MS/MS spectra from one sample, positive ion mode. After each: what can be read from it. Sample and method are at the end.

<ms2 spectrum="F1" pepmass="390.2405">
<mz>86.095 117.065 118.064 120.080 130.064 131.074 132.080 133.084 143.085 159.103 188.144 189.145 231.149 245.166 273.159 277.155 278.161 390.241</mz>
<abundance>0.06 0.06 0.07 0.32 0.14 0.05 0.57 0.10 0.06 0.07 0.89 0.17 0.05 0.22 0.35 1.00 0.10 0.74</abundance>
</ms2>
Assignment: Best ion formula, uncertain: C21H32N3O4+. Estimated probability 0.78. RT 3.0 min.
Annotated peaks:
  390.241: precursor
  273.159: C16H21N2O2+
  245.166: C15H21N2O+
  231.149: C14H19N2O+
  188.144: C13H18N+
  143.085: C11H11+
  132.080: C9H10N+
  130.064: C9H8N+
  120.080: C8H10N+
  118.064: C8H8N+
  117.065: C4H9N2O2+
  86.095: C5H12N+

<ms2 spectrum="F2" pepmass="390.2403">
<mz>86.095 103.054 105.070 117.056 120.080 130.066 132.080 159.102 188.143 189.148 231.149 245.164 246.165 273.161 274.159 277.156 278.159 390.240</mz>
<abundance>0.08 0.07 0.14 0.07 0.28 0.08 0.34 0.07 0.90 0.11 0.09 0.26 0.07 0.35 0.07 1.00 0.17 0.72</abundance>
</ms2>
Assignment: Best ion formula, uncertain: C21H32N3O4+. Estimated probability 0.78. RT 3.0 min.
Annotated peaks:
  390.240: precursor
  274.159: C20H20N+
  273.161: C16H21N2O2+
  245.164: C15H21N2O+
  231.149: C14H19N2O+
  188.143: C13H18N+
  159.102: C8H15O3+
  132.080: C9H10N+
  130.066: C9H8N+
  120.080: C8H10N+
  117.056: C5H9O3+
  105.070: C8H9+
  103.054: C8H7+
  86.095: C5H12N+

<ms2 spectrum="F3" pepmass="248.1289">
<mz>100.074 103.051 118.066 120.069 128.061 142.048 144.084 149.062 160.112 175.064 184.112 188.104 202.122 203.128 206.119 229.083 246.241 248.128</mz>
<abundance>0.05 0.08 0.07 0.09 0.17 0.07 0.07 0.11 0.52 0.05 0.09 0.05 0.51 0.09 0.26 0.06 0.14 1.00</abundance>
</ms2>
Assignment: Likely formula C14H17NO3 ([M+H]+, ion C14H18NO3+). Estimated probability 0.85. RT 3.0 min.
Annotated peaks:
  248.128: precursor
  206.119: C12H16NO2+ loss of C2H2O
  202.122: C13H16NO+ loss of CH2O2
  184.112: C13H14N+ loss of CH2O2 + H2O
  160.112: C11H14N+ loss of C3H4O3
  142.048: C6H8NO3+
  118.066: C8H8N+
  100.074: C5H10NO+

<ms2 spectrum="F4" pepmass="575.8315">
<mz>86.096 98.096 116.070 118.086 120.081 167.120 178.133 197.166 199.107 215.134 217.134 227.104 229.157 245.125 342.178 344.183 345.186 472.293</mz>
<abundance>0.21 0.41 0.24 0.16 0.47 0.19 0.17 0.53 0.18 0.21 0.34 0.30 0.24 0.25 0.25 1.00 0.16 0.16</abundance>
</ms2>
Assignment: Small ions: 120.081 C8H10N+, 118.086 C5H12NO2+, 116.070 C5H10NO2+, 98.096 C6H12N+, 86.096 C5H12N+. Often a marker: 120.081 (phenylalanine immonium), 86.096 (leucine or isoleucine immonium); isomers are possible. No formula scored well. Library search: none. RT 3.1 min.

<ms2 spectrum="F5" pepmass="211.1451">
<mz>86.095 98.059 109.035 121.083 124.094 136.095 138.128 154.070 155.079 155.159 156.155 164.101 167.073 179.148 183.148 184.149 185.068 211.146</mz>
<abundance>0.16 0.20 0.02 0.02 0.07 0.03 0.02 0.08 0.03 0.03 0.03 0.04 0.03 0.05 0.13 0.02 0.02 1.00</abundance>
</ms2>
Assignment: Likely formula C11H18N2O2 ([M+H]+, ion C11H19N2O2+). Estimated probability 0.87. RT 3.1 min.
Annotated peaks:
  211.146: precursor
  183.148: C10H19N2O+ loss of CO
  138.128: C9H16N+ loss of C2H3NO2
  98.059: C5H8NO+
  86.095: C5H12N+
Structure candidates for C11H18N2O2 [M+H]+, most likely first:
  Cyclo(proline-leucine), CC(C)CC1NC(=O)C2CCCN2C1=O 43%
  CCCCC1NC(=O)C2CCCN2C1=O 4%
  not listed 53%

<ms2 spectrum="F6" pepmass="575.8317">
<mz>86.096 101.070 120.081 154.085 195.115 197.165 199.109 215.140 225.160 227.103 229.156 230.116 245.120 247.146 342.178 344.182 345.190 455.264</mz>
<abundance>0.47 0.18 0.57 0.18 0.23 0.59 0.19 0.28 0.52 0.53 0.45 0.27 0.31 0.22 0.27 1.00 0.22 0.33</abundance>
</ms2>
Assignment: Small ions: 120.081 C8H10N+, 101.070 C4H9N2O+, 86.096 C5H12N+. Often a marker: 120.081 (phenylalanine immonium), 86.096 (leucine or isoleucine immonium); isomers are possible. No formula scored well. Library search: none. RT 3.1 min.

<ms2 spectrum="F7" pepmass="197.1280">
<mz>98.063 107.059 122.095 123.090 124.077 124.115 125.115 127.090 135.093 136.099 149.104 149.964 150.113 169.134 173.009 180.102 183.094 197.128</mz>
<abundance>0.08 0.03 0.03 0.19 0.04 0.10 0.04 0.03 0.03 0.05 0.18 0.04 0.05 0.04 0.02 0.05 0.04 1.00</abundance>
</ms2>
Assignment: Likely formula C10H16N2O2 ([M+H]+, ion C10H17N2O2+). RT 3.1 min.

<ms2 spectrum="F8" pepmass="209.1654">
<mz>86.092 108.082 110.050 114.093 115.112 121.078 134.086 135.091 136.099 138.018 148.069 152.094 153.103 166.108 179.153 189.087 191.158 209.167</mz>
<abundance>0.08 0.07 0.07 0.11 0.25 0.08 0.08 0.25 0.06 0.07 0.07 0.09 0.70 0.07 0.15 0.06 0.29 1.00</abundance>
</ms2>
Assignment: Mass differences fit CH2O to 179.153, C4H8 to 153.103. Small ions: 108.082 C7H10N+. No formula scored well. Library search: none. RT 3.1 min.

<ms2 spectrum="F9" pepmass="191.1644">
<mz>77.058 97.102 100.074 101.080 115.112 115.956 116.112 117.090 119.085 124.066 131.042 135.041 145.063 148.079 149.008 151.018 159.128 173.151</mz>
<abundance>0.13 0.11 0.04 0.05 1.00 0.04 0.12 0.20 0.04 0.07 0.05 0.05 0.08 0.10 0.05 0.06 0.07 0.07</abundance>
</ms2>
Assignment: Likely formula C10H22O3 ([M+H]+, ion C10H23O3+). This scan alone may not settle the call. Estimated probability 0.92. RT 3.1 min.
Annotated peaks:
  117.090: C6H13O2+ loss of C4H10O
  115.112: C7H15O+ loss of C3H8O2
  97.102: C7H13+ loss of C3H10O3
  77.058: C3H9O2+
Structure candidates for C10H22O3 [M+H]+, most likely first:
  1-(1-butoxypropan-2-yloxy)propan-2-ol, CCCCOCC(C)OCC(C)O 20%
  not listed 80%

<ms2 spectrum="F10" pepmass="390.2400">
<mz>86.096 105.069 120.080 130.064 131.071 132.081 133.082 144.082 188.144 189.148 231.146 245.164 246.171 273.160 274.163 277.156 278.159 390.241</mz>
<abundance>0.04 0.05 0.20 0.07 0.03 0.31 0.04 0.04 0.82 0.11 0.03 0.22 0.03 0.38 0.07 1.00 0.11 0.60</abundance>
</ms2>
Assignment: Best ion formula, uncertain: C21H32N3O4+. Estimated probability 0.78. RT 3.1 min.
Annotated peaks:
  390.241: precursor
  273.160: C16H21N2O2+
  245.164: C15H21N2O+
  188.144: C13H18N+
  132.081: C9H10N+
  130.064: C9H8N+
  120.080: C8H10N+
  105.069: C8H9+
  86.096: C5H12N+

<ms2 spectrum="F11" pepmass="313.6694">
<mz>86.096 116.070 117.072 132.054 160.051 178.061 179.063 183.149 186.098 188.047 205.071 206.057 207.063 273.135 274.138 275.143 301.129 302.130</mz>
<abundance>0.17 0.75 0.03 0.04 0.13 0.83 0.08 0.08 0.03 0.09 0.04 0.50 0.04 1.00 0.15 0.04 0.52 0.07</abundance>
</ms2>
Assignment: Small ions: 86.096 C5H12N+. Often a marker: 86.096 (leucine or isoleucine immonium); isomers are possible. No formula scored well. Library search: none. RT 3.1 min.

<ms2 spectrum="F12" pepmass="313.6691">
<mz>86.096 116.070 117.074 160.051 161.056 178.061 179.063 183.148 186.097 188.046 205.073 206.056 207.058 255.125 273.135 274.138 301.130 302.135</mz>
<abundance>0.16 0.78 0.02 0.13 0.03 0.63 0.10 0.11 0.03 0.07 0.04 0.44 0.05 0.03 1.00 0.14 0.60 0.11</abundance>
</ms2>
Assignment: Small ions: 86.096 C5H12N+. Often a marker: 86.096 (leucine or isoleucine immonium); isomers are possible. No formula scored well. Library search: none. RT 3.2 min.

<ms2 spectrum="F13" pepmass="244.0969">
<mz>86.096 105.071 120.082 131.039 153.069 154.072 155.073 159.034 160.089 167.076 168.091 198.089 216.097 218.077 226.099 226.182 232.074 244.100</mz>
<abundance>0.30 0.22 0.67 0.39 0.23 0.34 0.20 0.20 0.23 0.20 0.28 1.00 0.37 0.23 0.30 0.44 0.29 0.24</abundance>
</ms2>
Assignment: Best ion formula, uncertain: C14H14NO3+. Some main peaks are unassigned, so the spectrum may be mixed. RT 3.2 min.

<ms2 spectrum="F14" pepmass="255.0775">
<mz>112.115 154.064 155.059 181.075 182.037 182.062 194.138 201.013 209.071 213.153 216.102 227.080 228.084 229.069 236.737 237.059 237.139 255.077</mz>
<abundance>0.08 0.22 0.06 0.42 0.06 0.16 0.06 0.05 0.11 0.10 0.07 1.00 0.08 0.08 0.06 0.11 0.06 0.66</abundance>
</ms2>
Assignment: Likely formula C14H10N2O3 ([M+H]+, ion C14H11N2O3+). This scan alone may not settle the call. Estimated probability 0.83. RT 3.2 min.
Annotated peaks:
  255.077: precursor
  227.080: C13H11N2O2+ loss of CO
  209.071: C13H9N2O+ loss of CH2O2
  181.075: C12H9N2+ loss of C2H2O3
  155.059: C10H7N2+
  154.064: C11H8N+

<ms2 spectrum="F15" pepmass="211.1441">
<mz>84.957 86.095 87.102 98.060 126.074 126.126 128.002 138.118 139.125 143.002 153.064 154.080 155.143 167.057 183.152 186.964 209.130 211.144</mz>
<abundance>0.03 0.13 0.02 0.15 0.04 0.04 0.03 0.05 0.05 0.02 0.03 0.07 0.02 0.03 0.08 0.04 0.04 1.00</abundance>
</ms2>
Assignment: Likely formula C11H18N2O2 ([M+H]+, ion C11H19N2O2+). RT 3.2 min.

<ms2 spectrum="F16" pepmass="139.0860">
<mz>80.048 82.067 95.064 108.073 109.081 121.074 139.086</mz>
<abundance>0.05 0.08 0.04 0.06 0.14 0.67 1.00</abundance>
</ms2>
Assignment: Likely formula C7H10N2O ([M+H]+, ion C7H11N2O+). This scan alone may not settle the call. Estimated probability 0.88. RT 3.2 min.
Annotated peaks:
  139.086: precursor
  121.074: C7H9N2+ loss of H2O
  80.048: C5H6N+ loss of C2H5NO

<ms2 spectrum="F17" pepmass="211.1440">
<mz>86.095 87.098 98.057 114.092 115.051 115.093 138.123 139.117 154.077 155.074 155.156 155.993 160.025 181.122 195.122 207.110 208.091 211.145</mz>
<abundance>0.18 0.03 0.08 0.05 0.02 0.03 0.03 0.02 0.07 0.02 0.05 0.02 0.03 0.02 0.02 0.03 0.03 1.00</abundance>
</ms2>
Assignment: Likely formula C11H18N2O2 ([M+H]+, ion C11H19N2O2+). RT 3.2 min.

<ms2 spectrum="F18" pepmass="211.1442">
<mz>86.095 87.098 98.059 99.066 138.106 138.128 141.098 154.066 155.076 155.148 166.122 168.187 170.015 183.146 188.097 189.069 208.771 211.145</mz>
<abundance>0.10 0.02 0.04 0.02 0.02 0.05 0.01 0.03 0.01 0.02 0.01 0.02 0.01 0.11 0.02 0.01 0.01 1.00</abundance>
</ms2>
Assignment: Best ion formula, uncertain: C11H19N2O2+. RT 3.3 min.

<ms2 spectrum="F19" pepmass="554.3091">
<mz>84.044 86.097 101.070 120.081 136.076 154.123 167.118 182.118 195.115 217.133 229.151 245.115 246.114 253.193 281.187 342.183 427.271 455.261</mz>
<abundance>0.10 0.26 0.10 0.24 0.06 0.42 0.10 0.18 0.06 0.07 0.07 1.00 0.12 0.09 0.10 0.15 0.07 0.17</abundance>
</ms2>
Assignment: Small ions: 120.081 C8H10N+, 101.070 C4H9N2O+, 86.097 C5H12N+. Often a marker: 120.081 (phenylalanine immonium), 86.097 (leucine or isoleucine immonium); isomers are possible. No formula scored well. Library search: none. RT 3.3 min.

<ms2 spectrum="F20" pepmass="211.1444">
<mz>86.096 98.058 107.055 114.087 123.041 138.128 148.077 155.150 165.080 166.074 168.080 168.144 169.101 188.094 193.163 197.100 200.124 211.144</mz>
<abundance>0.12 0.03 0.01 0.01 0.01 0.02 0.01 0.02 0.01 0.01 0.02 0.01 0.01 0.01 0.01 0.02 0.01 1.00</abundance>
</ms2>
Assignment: Likely formula C11H18N2O2 ([M+H]+, ion C11H19N2O2+). Estimated probability 0.79. RT 3.3 min.
Annotated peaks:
  211.144: precursor
  148.077: C9H10NO+ loss of C2H9NO
  138.128: C9H16N+ loss of C2H3NO2
  86.096: C5H12N+
Structure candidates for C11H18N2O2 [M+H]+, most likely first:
  Cyclo(proline-leucine), CC(C)CC1NC(=O)C2CCCN2C1=O 9%
  CCCCC1NC(=O)C2CCCN2C1=O 6%
  not listed 85%

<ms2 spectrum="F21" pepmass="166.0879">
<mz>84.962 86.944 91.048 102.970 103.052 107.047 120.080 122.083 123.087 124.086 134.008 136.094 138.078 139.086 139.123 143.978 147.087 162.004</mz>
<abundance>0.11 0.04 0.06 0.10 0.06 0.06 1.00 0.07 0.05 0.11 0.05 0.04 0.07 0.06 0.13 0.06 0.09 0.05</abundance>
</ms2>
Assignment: The ion is C9H12NO2+. Estimated probability 0.94. RT 3.3 min.
Annotated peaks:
  120.080: C8H10N+ loss of CH2O2
Structure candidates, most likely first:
  Cinnamic acid, O=C(O)C=Cc1ccccc1 as [M+NH4]+ 21%
  Phenylalanine, NC(Cc1ccccc1)C(=O)O as [M+H]+ 5%
  not listed 74%

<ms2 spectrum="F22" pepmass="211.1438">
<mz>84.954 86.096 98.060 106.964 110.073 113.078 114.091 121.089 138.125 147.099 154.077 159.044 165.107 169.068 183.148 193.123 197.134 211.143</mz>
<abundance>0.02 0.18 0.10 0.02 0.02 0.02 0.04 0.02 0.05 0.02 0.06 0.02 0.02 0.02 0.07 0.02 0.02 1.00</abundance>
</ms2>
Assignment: Tentatively Cyclo(proline-leucine), CC(C)CC1NC(=O)C2CCCN2C1=O or a related isomer (C11H18N2O2, [M+H]+). Likely class: Carboxylic acids and derivatives. Estimated probability 0.58. RT 3.3 min.
Annotated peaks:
  211.143: precursor
  183.148: C10H19N2O+ loss of CO
  114.091: C6H12NO+ loss of C5H7NO
  98.060: C5H8NO+
  86.096: C5H12N+
Structure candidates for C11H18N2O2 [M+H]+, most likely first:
  Cyclo(proline-leucine), CC(C)CC1NC(=O)C2CCCN2C1=O 58%
  CCCCC1NC(=O)C2CCCN2C1=O 7%
  not listed 35%

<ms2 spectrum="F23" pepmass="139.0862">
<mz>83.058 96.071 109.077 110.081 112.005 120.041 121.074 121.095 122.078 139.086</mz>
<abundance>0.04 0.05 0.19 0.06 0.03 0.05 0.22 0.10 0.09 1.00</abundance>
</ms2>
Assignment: The ion is C7H11N2O+. This scan alone may not settle the call. RT 3.4 min.

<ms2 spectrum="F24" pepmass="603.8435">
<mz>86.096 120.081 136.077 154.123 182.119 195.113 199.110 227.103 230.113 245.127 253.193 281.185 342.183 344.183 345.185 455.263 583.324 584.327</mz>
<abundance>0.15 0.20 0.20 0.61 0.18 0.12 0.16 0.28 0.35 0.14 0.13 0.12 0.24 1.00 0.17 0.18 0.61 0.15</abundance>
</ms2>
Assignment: Small ions: 120.081 C8H10N+, 86.096 C5H12N+. Often a marker: 120.081 (phenylalanine immonium), 86.096 (leucine or isoleucine immonium); isomers are possible. No formula scored well. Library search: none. RT 3.4 min.

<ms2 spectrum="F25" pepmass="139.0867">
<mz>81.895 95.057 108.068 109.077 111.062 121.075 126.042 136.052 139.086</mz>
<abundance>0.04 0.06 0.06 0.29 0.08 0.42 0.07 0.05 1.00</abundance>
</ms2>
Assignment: Best ion formula, uncertain: C7H11N2O+. Estimated probability 0.73. RT 3.4 min.
Annotated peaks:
  139.086: precursor
  121.075: C7H9N2+ loss of H2O
  109.077: C6H9N2+ loss of CH2O

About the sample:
Source given for the study: Escherichia coli
Acquired on: maXis 4G
Medium: tryptic soy broth
Material: culture supernatant
Extract: solid-phase extraction, methanol eluate
Data set: AMG Bloom Attack
